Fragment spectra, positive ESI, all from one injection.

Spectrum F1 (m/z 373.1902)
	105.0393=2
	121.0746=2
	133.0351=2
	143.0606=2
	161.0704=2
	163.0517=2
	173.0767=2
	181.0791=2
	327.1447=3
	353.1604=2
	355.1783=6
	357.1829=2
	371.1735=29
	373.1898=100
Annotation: Precursor loses H2O to 355.1783. Fragments with one fitting formula: 143.0606 C9H7N2+. Formula: undetermined. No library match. Retention 2.7 min.

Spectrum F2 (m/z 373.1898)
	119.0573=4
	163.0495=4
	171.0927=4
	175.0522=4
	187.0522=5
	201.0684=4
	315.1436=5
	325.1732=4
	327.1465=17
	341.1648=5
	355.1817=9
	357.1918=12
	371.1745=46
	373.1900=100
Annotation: Precursor loses C2H6O to 327.1465. Formula: undetermined. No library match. Retention 2.8 min.

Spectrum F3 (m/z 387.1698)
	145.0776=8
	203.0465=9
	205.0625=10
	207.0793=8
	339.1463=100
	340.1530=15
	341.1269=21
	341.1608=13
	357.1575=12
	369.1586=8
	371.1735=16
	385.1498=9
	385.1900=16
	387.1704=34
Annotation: Precursor loses CH2O to 357.1575, C2H6O to 341.1269. Formula: undetermined. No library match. Retention 2.8 min.

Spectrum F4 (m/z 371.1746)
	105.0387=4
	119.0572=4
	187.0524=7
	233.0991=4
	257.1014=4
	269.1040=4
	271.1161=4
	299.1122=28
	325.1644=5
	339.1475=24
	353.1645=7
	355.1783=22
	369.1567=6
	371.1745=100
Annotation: Precursor loses CH4O to 339.1475. Formula: undetermined. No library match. Retention 2.8 min.

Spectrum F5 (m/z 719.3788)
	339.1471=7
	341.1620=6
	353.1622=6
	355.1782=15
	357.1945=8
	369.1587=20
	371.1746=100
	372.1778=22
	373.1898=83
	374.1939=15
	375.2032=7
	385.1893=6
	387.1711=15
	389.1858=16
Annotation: Tentative formulas, best first: C34H59N2O12S+ (100% of fragment height). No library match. Retention 2.8 min.

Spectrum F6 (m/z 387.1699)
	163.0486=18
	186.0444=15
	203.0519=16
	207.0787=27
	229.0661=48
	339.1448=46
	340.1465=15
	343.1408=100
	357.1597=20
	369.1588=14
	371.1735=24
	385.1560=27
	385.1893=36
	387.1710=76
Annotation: Precursor loses H2O to 369.1588, CH2O to 357.1597. Formula: undetermined. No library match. Retention 2.8 min.

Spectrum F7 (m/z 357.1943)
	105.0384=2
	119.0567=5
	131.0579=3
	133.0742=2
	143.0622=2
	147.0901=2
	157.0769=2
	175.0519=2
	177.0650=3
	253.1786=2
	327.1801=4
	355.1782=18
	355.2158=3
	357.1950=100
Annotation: Formula: undetermined. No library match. Retention 2.8 min.

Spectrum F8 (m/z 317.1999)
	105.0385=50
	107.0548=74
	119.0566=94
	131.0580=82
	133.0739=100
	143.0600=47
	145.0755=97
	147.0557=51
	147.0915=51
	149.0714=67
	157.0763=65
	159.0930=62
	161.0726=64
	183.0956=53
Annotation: Fragments with one fitting formula: 145.0755 C9H9N2+, 143.0600 C9H7N2+. Formula: undetermined. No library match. Retention 2.8 min.

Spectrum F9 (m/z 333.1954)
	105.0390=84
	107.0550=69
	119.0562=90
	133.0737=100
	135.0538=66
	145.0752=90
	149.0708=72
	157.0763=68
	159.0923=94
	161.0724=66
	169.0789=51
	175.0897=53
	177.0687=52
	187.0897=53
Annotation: Formula: undetermined. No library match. Retention 2.9 min.

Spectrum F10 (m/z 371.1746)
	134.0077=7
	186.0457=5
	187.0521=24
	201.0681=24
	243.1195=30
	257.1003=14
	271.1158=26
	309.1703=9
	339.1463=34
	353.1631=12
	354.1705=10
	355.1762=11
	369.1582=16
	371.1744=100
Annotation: Precursor loses H2O to 353.1631. Formula: undetermined. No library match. Retention 2.9 min.

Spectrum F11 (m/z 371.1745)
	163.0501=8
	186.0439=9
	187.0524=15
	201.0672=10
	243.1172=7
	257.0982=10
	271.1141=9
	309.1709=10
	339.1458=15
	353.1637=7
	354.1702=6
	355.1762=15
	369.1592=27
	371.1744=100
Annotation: Precursor loses H2O to 353.1637. Formula: undetermined. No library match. Retention 2.9 min.

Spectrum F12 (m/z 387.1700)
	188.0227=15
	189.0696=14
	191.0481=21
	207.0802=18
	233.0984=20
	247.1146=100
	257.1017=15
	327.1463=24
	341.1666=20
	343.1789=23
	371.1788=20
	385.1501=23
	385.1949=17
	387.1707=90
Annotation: Precursor loses CO2 to 343.1789. Formula: undetermined. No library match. Retention 2.9 min.

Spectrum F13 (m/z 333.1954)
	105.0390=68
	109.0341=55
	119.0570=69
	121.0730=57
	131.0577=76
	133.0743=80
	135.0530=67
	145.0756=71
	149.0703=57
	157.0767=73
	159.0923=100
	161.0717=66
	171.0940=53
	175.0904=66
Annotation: Fragments with one fitting formula: 145.0756 C9H9N2+. Formula: undetermined. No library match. Retention 2.9 min.

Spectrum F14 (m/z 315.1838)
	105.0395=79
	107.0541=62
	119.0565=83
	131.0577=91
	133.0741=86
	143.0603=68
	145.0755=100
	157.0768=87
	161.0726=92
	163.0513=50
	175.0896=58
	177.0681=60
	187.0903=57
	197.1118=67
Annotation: Fragments with one fitting formula: 145.0755 C9H9N2+, 143.0603 C9H7N2+. Formula: undetermined. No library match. Retention 3.0 min.

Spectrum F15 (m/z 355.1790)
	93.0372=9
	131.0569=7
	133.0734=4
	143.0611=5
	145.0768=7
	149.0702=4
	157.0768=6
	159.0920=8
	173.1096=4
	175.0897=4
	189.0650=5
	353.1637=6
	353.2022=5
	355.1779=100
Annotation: Formula: undetermined. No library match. Retention 3.0 min.

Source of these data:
Species: Sarcophyton glaucum
Mass spectrometer: maXis
Preparation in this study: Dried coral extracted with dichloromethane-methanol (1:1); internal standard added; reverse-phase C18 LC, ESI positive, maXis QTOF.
Latitude and longitude as deposited: 7.54 N, 134.47 E
Method: C18 reverse phase, ESI positive, maXis
Material: soft coral tissue, dried
Genotype: clade D
Extract: dichloromethane-methanol (1:1)
Title: Sarcophyton coral samples from Palau
Tags: coral
